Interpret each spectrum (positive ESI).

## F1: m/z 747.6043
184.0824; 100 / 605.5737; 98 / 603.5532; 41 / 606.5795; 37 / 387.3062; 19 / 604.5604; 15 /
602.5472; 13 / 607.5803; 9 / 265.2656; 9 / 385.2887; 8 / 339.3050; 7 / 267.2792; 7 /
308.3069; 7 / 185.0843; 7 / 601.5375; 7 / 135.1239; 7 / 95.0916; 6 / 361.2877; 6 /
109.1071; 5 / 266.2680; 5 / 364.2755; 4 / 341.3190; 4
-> Ranked ion formulas (unconfirmed): C41H84N2O7P+, score 0.18. Eluted at 12.4 min.

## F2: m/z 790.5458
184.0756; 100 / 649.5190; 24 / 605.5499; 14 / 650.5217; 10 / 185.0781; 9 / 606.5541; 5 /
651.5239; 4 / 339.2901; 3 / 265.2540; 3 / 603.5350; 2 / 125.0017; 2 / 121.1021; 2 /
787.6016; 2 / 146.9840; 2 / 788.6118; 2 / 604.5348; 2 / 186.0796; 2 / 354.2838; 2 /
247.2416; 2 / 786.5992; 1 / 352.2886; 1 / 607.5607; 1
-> Ion formula probably C45H77NO8P+. A better scan would help confirm this. Estimated probability 0.77. Eluted at 12.1 min.
Annotated peaks: 184.0756 C12H10NO+; 605.5499 C39H73O4+; 649.5190 C43H69O4+

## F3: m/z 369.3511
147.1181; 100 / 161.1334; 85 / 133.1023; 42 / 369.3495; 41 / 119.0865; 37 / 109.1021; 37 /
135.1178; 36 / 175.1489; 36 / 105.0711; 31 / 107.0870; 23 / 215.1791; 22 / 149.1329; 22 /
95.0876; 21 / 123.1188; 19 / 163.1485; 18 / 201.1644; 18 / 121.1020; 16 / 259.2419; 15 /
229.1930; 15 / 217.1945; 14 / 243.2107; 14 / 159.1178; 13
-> Tentatively Cholesterol, CC(C)CCCC(C)C1CCC2C3CC=C4CC(O)CCC4(C)C3CCC12C (C27H46O, [M+H-H2O]+). Likely class: Steroids and steroid derivatives. Estimated probability 0.59. Eluted at 12.1 min.
Annotated peaks: 109.1021 C8H13+; 119.0865 C9H11+; 121.1020 C9H13+; 135.1178 C10H15+; 149.1329 C11H17+; 159.1178 C12H15+; 161.1334 C12H17+; 163.1485 C12H19+; 175.1489 C13H19+; 201.1644 C15H21+; 215.1791 C16H23+; 217.1945 C16H25+; 229.1930 C17H25+; 243.2107 C18H27+; 259.2419 C19H31+; 369.3495 precursor
Chance of each structure for C27H46O [M+H-H2O]+: Cholesterol, CC(C)CCCC(C)C1CCC2C3CC=C4CC(O)CCC4(C)C3CCC12C, p=0.59; other, p=0.41

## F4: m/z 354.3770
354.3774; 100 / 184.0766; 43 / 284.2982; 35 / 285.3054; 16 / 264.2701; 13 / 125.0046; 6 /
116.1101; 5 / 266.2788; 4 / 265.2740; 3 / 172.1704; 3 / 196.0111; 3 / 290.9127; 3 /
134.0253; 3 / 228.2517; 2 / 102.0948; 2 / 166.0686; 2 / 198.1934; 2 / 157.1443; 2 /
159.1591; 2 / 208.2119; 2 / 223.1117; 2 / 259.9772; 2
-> By mass alone: 172.1704 C10H22NO+. Eluted at 11.4 min.

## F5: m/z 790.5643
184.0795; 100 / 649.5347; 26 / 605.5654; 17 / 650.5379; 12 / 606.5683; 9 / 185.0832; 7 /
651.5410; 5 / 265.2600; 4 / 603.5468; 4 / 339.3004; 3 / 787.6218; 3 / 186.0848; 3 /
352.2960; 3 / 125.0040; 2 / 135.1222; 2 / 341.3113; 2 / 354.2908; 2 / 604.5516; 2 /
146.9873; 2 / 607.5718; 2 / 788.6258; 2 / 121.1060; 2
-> Ion formula probably C42H81NO10P+. A better scan would help confirm this. Estimated probability 0.70. Eluted at 12.0 min.
Annotated peaks: 184.0795 C5H14NO6+; 605.5654 C36H78O4P+; 649.5347 C40H73O6+

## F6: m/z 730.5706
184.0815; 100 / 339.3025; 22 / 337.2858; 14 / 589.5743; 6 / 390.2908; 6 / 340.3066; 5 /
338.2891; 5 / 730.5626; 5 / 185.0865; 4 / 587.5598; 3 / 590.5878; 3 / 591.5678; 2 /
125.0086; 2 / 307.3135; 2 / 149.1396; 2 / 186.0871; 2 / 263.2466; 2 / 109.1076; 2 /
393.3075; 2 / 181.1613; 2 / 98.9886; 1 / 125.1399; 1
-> Ion formula probably C41H81NO7P+. A better scan would help confirm this. Eluted at 11.5 min.

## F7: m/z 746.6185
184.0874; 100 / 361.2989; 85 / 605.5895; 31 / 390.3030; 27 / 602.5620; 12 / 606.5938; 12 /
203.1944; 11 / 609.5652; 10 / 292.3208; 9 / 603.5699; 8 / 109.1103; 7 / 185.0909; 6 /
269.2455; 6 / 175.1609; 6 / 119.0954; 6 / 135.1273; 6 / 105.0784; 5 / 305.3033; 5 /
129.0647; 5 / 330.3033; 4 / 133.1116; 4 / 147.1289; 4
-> Ranked ion formulas (unconfirmed): C41H85N3O6P+, score 0.08. Eluted at 12.5 min.

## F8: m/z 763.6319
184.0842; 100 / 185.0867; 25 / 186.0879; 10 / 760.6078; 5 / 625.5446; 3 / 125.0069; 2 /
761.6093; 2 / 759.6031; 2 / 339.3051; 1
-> Tentatively the lipid PC O-34:1 (C42H84NO7P, [M+NH4]+). Estimated probability 0.63. Eluted at 12.3 min.

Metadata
Organism or sample type: Homo sapiens
MS platform: maXis
Preparation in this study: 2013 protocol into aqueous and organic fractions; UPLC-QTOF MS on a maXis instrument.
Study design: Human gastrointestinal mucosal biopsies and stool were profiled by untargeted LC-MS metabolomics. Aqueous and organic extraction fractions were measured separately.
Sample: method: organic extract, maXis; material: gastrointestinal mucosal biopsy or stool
Project: Human dataset
Repository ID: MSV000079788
